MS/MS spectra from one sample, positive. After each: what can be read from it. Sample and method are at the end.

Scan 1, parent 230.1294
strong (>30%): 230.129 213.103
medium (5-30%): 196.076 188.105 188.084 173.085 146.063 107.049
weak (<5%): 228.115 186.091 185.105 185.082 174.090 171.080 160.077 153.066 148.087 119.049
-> Best ion formula, uncertain: C13H16N3O+. The call may need more than this one scan. Observed at 3.4 min.
Peak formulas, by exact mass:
230.129: C13H16N3O+ precursor
213.103: C13H13N2O+ loss of NH3
186.091: C12H12NO+ loss of CH4N2
148.087: C8H10N3+ loss of C5H6O
119.049: C8H7O+
107.049: C7H7O+

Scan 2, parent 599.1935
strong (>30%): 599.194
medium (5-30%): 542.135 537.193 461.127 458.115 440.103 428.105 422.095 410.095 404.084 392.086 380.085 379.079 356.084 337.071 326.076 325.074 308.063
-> The ion is C25H36NaO15+. A better scan would help confirm this. Observed at 3.5 min.

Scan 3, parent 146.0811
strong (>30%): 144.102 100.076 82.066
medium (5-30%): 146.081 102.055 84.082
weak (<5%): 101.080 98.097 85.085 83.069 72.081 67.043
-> C6H12NO3+; most likely C6H11NO3 as [M+H]+. No structure assigned. Likely class: Carboxylic acids and derivatives. Observed at 0.2 min.
Peak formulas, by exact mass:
146.081: C6H12NO3+ precursor
102.055: C4H8NO2+ loss of C2H4O
100.076: C5H10NO+ loss of CH2O2
84.082: C5H10N+ loss of CH2O3
82.066: C5H8N+ loss of CH2O2 + H2O
Candidates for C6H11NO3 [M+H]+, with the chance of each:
O=C(O)C1CCC(O)CN1 0.10
CN1CC(O)CC1C(=O)O 0.10
O=C(O)C1CC(O)CCN1 0.03
something else 0.77

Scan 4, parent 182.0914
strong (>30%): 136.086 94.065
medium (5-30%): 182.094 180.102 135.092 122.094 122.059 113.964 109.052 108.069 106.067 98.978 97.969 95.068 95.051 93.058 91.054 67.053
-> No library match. Formula: undetermined. Neutral losses: CH2O2 to 136.086. Fragments with one fitting formula: 135.092 C8H11N2+, 94.065 C6H8N+. Observed at 0.5 min.

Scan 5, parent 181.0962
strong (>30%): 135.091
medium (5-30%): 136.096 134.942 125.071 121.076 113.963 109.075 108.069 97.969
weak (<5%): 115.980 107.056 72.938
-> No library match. Formula: undetermined. Neutral losses: CH2O2 to 135.091, C2H4O2 to 121.076. Fragments with one fitting formula: 135.091 C8H11N2+, 125.071 C6H9N2O+, 121.076 C7H9N2+. Observed at 3.1 min.

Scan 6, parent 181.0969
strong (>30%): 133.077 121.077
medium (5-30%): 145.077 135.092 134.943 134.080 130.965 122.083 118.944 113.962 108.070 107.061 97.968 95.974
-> Best ion formula, uncertain: C9H13N2O2+. The call may need more than this one scan. Observed at 1.5 min.

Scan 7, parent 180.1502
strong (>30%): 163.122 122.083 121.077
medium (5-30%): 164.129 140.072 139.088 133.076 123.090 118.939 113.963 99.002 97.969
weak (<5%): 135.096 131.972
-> Best ion formula, uncertain: C10H18N3+. The call may need more than this one scan. Observed at 1.1 min.
Peak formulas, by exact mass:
163.122: C10H15N2+ loss of NH3
122.083: C7H10N2+•
121.077: C7H9N2+ loss of C3H9N

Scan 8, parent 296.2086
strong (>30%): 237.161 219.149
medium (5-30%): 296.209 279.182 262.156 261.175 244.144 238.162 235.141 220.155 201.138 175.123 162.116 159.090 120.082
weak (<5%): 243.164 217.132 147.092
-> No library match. Formula: undetermined. Observed at 2.8 min.

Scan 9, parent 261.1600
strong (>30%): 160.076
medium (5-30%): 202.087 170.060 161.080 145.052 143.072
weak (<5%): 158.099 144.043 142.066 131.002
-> Tentatively COC(=O)C(Cc1c[nH]c2ccccc12)[N+](C)(C)C (C15H21N2O2, [M]+). Observed at 3.5 min.
Peak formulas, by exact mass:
202.087: C12H12NO2+ loss of C3H9N
160.076: C10H10NO+
143.072: C10H9N+•
Candidates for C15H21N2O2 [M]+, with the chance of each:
COC(=O)C(Cc1c[nH]c2ccccc12)[N+](C)(C)C 0.55
something else 0.45

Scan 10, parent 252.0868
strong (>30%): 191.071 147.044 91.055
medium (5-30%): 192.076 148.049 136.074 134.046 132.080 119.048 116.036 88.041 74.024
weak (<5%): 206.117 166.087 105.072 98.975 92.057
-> [M+H]+ of C12H13NO5, probably Phenylacetylaspartic acid, O=C(O)CC(NC(=O)Cc1ccccc1)C(=O)O. Likely class: Carboxylic acids and derivatives. Observed at 2.9 min.
Peak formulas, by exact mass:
191.071: C11H11O3+ loss of CH3NO2
166.087: C9H12NO2+ loss of C3H2O3
147.044: C9H7O2+
134.046: C4H8NO4+ (piece *NC(CC(=O)O)C(=O)O)
132.080: C9H10N+
91.055: C7H7+ benzyl/tropylium
74.024: C2H4NO2+
Candidates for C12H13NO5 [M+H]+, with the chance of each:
Phenylacetylaspartic acid, O=C(O)CC(NC(=O)Cc1ccccc1)C(=O)O 0.74
something else 0.26

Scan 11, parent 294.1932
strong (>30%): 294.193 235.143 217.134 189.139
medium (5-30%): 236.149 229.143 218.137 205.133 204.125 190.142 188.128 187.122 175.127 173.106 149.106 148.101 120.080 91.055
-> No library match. Formula: undetermined. Observed at 2.9 min.

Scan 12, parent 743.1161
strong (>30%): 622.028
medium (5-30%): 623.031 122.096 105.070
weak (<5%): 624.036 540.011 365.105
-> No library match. Formula: undetermined. Fragments with one fitting formula: 122.096 C8H12N+, 105.070 C8H9+. Observed at 0.8 min.

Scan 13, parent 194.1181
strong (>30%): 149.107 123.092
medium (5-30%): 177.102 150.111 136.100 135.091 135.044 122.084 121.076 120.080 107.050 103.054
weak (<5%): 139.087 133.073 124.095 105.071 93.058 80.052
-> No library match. Formula: undetermined. Neutral losses: C3H9N to 135.044. Fragments with one fitting formula: 123.092 C7H11N2+, 121.076 C7H9N2+, 120.080 C8H10N+, 107.050 C7H7O+. Observed at 3.4 min.

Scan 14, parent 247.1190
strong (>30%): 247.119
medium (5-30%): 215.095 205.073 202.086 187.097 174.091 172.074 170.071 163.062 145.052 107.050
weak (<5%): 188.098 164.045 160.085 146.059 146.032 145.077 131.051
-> C12H15N4O2+; most likely C12H14N4O2 as [M+H]+. No structure assigned. A better scan would help confirm this. Observed at 3.0 min.
Peak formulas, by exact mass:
247.119: C12H15N4O2+ precursor
205.073: C9H9N4O2+ loss of C3H6
174.091: C11H12NO+ loss of CH3N3O
172.074: C9H8N4+•
170.071: C10H8N3+ loss of C2H7NO2
163.062: C7H7N4O+ loss of C5H8O
145.052: C9H7NO+•
107.050: C7H7O+

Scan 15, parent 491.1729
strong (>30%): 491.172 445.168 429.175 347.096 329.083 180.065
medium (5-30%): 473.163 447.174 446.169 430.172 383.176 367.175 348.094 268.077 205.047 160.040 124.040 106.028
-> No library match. Formula: undetermined. Neutral losses: H2O to 473.163, CH2O2 to 445.168. Observed at 3.5 min.

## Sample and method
Source given for the study: food metagenome
Acquired on: maXis
Preparation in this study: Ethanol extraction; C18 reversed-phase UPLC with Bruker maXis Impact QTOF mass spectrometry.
Run details: extract: ethanol; method: C18 RP-UPLC, Bruker maXis Impact QTOF; material: food
Title: ONR - Human Diet - QTOF
Keywords: food
MassIVE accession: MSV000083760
